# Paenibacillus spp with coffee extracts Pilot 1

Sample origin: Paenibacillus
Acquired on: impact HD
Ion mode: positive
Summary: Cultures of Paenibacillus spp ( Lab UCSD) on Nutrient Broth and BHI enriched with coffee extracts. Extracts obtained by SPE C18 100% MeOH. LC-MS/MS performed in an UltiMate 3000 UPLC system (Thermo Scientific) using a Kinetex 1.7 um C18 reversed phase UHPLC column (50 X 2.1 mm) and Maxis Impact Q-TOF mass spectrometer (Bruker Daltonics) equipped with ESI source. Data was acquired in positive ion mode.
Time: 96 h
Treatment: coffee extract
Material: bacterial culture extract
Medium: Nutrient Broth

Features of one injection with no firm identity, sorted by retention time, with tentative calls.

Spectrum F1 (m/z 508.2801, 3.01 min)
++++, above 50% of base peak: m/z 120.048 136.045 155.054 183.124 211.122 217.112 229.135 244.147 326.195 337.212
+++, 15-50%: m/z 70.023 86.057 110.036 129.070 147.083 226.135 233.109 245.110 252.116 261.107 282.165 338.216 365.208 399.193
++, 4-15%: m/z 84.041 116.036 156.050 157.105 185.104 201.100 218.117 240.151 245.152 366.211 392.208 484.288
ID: Unknown.

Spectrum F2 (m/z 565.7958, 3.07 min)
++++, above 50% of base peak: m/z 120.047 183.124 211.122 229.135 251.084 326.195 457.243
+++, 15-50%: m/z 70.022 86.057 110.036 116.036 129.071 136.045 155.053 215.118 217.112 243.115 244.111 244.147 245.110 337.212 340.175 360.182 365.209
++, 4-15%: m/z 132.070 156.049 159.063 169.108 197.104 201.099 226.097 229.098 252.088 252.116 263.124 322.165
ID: Low-mass fragments fit 169.108 C7H13N4O+.

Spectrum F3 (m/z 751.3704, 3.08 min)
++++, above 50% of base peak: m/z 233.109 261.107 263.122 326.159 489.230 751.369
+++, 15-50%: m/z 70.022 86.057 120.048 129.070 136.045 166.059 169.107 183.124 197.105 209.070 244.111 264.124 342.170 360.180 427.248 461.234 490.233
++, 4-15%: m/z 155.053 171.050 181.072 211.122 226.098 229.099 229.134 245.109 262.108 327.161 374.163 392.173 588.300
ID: Not annotated.

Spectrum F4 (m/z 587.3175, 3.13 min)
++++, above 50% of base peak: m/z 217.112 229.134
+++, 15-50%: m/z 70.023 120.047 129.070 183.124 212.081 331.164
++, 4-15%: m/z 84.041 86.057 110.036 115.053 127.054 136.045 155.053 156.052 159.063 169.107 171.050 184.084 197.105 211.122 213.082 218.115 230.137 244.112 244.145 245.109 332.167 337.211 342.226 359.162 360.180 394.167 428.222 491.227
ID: Low-mass fragments fit 127.054 C10H7+.

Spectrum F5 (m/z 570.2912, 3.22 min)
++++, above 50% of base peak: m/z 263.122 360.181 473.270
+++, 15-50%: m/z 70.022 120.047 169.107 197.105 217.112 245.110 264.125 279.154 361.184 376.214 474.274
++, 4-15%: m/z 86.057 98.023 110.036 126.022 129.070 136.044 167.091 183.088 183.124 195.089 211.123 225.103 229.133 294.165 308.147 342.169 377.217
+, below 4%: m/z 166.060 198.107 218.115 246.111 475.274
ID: Low-mass fragments fit 98.023 C4H4NO2+.

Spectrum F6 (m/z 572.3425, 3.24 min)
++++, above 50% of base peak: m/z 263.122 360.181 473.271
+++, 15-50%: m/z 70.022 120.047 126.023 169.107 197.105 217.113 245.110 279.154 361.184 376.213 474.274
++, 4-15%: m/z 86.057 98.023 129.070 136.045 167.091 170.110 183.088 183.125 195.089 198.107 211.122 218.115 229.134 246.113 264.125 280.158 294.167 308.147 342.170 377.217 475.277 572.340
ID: Low-mass fragments fit 98.023 C4H4NO2+.

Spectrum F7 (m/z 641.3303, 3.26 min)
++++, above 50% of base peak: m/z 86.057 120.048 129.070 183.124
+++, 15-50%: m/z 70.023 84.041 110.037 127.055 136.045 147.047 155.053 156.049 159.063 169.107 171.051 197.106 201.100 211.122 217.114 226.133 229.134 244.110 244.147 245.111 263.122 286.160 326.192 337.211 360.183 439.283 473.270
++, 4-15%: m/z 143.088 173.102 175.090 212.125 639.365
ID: Low-mass fragments fit 173.102 C6H13N4O2+, 127.055 C10H7+.

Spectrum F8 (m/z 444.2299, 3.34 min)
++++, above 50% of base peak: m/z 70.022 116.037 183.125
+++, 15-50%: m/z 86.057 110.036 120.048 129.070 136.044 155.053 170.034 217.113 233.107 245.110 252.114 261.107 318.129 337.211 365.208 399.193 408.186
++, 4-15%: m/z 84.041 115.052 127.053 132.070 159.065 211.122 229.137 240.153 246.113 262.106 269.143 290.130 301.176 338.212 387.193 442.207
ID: No confident match or formula.

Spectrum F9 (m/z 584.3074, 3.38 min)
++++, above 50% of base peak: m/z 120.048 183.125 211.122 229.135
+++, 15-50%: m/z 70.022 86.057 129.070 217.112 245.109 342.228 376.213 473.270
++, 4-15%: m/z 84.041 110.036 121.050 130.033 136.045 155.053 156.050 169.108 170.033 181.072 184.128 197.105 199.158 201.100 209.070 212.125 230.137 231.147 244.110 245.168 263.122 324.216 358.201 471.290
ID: Low-mass fragments fit 169.108 C7H13N4O+.

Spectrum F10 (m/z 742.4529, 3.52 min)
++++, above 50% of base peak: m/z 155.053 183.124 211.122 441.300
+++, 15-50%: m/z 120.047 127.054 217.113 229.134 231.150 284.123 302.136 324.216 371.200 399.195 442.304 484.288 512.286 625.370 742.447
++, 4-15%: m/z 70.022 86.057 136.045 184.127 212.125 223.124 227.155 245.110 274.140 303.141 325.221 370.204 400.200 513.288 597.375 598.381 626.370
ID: Low-mass fragments fit 127.054 C10H7+.

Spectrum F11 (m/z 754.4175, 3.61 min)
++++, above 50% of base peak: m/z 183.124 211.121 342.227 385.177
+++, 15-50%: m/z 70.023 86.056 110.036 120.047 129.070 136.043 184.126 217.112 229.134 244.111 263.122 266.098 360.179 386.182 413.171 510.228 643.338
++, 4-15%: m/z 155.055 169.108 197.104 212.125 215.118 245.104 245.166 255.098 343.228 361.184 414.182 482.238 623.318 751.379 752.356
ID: Low-mass fragments fit 169.108 C7H13N4O+.

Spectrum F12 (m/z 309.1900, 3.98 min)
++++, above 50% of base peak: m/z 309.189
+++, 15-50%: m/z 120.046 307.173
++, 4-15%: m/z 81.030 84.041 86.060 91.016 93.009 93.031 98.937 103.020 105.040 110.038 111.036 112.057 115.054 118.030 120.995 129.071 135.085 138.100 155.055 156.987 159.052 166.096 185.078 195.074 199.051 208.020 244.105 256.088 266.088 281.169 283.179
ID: Low-mass fragments fit 86.060 C4H8NO+.

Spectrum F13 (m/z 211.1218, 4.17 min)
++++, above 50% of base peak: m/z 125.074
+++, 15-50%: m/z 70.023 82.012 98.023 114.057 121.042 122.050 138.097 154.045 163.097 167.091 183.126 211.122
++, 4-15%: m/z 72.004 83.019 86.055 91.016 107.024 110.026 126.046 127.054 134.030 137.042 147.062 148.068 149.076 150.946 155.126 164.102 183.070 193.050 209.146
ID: Mass differences fit CO to 183.126. Low-mass fragments fit 127.054 C10H7+.

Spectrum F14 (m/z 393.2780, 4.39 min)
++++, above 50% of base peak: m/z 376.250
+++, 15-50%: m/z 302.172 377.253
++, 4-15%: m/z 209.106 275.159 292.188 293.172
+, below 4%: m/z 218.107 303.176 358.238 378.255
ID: Mass differences fit NH3 to 376.250. Candidate ion formulas, none certain: C19H41N2O4S+ (score 0.30, explains 36%).

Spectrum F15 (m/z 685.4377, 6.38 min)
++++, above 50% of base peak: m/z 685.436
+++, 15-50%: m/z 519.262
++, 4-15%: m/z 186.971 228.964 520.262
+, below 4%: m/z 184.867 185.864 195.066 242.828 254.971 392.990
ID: Best ion formula, uncertain: C42H63NaO4P+. This ion alone may not settle the call.
